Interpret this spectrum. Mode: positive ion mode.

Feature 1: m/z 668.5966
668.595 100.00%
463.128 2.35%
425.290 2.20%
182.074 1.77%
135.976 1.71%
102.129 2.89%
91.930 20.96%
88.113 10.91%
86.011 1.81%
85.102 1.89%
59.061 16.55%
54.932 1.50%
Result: Composition C42H79NNaO3+; not identified further. This ion alone may not settle the call. RT 14.2 min.

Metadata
Organism: Homo sapiens
Instrument: Q-Exactive
Preparation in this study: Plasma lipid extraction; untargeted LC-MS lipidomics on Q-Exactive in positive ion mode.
Clinical group: normal control
Method: positive mode LC-MS, Q-Exactive
Material: plasma
Project: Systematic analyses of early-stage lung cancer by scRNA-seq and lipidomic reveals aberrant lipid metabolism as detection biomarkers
